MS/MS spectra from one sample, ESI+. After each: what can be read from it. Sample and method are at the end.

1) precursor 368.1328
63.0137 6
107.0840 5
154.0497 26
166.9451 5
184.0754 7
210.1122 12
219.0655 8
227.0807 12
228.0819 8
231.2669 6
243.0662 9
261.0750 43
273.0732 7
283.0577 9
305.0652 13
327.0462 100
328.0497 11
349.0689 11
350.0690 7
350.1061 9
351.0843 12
Ion formula probably C17H22NO8+. A better scan would help confirm this. Much of the strong signal is not assigned to this ion. Retention 214 s.

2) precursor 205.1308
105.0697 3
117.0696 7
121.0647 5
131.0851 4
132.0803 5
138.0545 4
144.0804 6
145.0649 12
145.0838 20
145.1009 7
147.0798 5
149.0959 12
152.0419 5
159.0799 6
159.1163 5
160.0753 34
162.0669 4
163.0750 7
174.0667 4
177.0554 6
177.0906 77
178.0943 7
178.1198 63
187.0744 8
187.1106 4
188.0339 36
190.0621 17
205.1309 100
Ion formula probably C10H18N2NaO+. A better scan would help confirm this. Retention 215 s.

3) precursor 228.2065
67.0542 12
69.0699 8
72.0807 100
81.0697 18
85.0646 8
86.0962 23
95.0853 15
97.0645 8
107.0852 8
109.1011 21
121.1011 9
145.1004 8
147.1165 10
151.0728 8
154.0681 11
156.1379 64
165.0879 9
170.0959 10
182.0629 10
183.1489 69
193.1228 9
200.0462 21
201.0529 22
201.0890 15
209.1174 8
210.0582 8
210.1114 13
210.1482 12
Composition C12H26N3O+; not identified further. A better scan would help confirm this. Retention 215 s.
Assigned peaks: 183.1489: C10H19N2O+ loss of C2H7N; 156.1379: C9H18NO+ loss of C3H8N2; 121.1011: C9H13+; 109.1011: C8H13+; 107.0852: C8H11+; 97.0645: C6H9O+; 95.0853: C7H11+; 86.0962: C5H12N+; 85.0646: C5H9O+; 81.0697: C6H9+; 72.0807: C4H10N+; 69.0699: C5H9+; 67.0542: C5H7+

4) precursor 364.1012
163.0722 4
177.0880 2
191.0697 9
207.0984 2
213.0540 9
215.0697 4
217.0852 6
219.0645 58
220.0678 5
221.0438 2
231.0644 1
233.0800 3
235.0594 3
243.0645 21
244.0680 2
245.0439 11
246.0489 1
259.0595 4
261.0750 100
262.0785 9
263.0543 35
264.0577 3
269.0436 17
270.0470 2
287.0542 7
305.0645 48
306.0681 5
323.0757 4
Ion formula probably C17H18NO8+. Retention 216 s.
Assigned peaks: 305.0645: C15H13O7+ loss of C2H5NO; 287.0542: C15H11O6+ loss of C2H7NO2; 269.0436: C15H9O5+ loss of C2H9NO3; 263.0543: C13H11O6+; 261.0750: C14H13O5+; 259.0595: C14H11O5+; 245.0439: C13H9O5+; 243.0645: C14H11O4+; 219.0645: C12H11O4+; 217.0852: C13H13O3+; 213.0540: C13H9O3+; 191.0697: C11H11O3+

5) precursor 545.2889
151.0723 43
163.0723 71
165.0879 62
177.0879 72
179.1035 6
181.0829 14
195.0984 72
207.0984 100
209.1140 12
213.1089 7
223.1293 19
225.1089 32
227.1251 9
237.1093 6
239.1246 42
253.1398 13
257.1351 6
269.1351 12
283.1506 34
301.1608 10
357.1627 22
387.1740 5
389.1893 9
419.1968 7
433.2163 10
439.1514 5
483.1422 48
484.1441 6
No confident match or formula. Retention 217 s.

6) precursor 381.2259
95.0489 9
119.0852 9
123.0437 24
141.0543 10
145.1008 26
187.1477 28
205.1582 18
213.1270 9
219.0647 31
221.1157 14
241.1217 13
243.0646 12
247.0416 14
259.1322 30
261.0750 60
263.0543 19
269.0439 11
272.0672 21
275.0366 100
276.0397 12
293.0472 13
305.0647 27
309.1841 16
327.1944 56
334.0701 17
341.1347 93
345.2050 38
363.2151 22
Likely formula C21H32O6 ([M+H]+, ion C21H33O6+). Much of the strong signal is not assigned to this ion. Retention 217 s.

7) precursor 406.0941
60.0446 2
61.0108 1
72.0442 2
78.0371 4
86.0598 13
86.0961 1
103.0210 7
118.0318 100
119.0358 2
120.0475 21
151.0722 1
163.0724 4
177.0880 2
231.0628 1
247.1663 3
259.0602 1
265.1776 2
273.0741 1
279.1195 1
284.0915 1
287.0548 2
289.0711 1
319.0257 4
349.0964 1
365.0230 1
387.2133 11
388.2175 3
Ion formula probably C19H20NO7S+. Retention 218 s.
Assigned peaks: 120.0475: C4H10NOS+; 118.0318: C4H8NOS+; 103.0210: C4H7OS+; 86.0598: C4H8NO+; 78.0371: C2H8NS+

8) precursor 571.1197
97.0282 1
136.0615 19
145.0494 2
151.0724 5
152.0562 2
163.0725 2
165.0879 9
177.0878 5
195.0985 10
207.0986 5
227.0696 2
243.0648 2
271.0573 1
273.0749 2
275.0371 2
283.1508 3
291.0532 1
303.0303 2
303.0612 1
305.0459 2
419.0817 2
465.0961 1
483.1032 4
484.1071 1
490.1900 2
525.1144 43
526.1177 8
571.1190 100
Likely formula C29H24O11 ([M+Na]+, ion C29H24NaO11+). This ion alone may not settle the call. Retention 219 s.
Assigned peaks: 571.1190: C29H24NaO11+ (precursor); 525.1144: C28H22NaO9+ loss of CH2O2; 483.1032: C26H20NaO8+ loss of C3H4O3; 275.0371: C8H12NaO9+; 273.0749: C15H13O5+; 227.0696: C14H11O3+; 177.0878: C9H14NaO2+; 163.0725: C8H12NaO2+; 151.0724: C7H12NaO2+

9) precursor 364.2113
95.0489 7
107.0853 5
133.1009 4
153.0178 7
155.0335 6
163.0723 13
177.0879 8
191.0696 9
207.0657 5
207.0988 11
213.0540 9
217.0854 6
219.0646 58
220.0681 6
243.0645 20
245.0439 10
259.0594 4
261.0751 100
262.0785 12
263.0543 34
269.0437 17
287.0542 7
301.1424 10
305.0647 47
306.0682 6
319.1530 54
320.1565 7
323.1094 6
Likely formula C20H26O5 ([M+NH4]+, ion C20H30NO5+). Much of the strong signal is not assigned to this ion. Retention 220 s.

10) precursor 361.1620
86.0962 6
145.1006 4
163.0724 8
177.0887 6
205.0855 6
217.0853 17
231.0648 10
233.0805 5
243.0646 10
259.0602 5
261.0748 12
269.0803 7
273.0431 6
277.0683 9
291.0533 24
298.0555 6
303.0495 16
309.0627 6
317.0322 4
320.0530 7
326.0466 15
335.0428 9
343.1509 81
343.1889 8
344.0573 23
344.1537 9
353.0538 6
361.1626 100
Ion formula probably C18H26NaO6+. A better scan would help confirm this. Retention 220 s.

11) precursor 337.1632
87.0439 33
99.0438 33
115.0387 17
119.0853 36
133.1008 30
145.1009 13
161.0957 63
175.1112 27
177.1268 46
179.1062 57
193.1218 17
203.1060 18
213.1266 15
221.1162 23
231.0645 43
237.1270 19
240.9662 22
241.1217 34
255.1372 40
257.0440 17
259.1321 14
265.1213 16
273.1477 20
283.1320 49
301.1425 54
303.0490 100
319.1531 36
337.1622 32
Likely formula C18H24O6 ([M+H]+, ion C18H25O6+). Retention 221 s.
Assigned peaks: 337.1622: C18H25O6+ (precursor); 319.1531: C18H23O5+ loss of H2O; 301.1425: C18H21O4+ loss of 2 H2O; 283.1320: C18H19O3+ loss of 3 H2O; 273.1477: C17H21O3+ loss of CH2O2 + H2O; 265.1213: C18H17O2+ loss of H8O4; 259.1321: C16H19O3+ loss of C2H6O3; 255.1372: C17H19O2+ loss of CH6O4; 241.1217: C16H17O2+ loss of C2H8O4; 237.1270: C17H17O+; 221.1162: C13H17O3+; 213.1266: C15H17O+; 203.1060: C13H15O2+; 193.1218: C12H17O2+; 179.1062: C11H15O2+; 177.1268: C12H17O+; 175.1112: C12H15O+; 161.0957: C11H13O+; 145.1009: C11H13+; 133.1008: C10H13+; 119.0853: C9H11+; 115.0387: C5H7O3+; 99.0438: C5H7O2+; 87.0439: C4H7O2+

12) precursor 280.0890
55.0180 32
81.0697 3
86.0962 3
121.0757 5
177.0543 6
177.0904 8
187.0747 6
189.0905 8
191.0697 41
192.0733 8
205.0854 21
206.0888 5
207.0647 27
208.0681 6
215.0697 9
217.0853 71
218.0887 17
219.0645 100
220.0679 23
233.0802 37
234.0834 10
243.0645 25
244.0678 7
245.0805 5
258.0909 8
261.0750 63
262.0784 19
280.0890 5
Ion formula probably C14H15O6+. The selected precursor is its M+1 isotope peak. Retention 221 s.

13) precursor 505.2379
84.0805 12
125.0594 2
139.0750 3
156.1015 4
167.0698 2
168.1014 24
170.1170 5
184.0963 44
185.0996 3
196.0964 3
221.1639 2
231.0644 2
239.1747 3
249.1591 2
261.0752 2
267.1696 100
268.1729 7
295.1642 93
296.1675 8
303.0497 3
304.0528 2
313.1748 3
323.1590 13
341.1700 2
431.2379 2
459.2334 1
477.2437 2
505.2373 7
Low-mass fragments fit 84.0805 C5H10N+. Formula candidates: C23H41N2O6S2+ 0.23. Retention 221 s.

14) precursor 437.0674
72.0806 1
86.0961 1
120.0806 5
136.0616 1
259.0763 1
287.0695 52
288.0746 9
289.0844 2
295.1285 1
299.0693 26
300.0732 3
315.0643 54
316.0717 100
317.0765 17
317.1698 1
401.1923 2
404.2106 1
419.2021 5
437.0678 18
Low-mass fragments fit 120.0806 C8H10N+. Formula candidates: C15H21N2O9S2+ 0.34. Retention 222 s.

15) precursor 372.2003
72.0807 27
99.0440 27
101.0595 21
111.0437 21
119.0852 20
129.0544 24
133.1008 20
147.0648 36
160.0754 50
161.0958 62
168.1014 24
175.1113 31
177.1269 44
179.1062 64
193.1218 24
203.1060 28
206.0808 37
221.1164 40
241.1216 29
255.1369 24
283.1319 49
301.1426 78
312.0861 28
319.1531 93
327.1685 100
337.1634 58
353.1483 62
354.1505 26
Composition C18H30NO7+; not identified further. Retention 222 s.
Assigned peaks: 337.1634: C18H25O6+ loss of H2O + NH3; 319.1531: C18H23O5+ loss of 2 H2O + NH3; 301.1426: C18H21O4+ loss of H9NO3; 283.1319: C18H19O3+ loss of H11NO4; 255.1369: C17H19O2+; 241.1216: C16H17O2+; 221.1164: C13H17O3+; 203.1060: C13H15O2+; 193.1218: C12H17O2+; 179.1062: C11H15O2+; 177.1269: C12H17O+; 175.1113: C12H15O+; 168.1014: C9H14NO2+; 161.0958: C11H13O+; 160.0754: C10H10NO+; 147.0648: C6H11O4+; 133.1008: C10H13+; 129.0544: C6H9O3+; 119.0852: C9H11+; 111.0437: C6H7O2+; 101.0595: C5H9O2+; 99.0440: C5H7O2+

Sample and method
Source: Alternaria
Mass spectrometer: Q Exactive
Study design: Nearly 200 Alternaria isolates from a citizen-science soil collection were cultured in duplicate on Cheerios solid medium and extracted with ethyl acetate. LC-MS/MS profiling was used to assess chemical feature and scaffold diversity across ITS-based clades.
Time: 3 weeks
Material: fungal culture extract
Method: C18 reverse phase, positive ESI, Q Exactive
Extract: ethyl acetate
Study: Chemical and Genetic Fungal Diversity
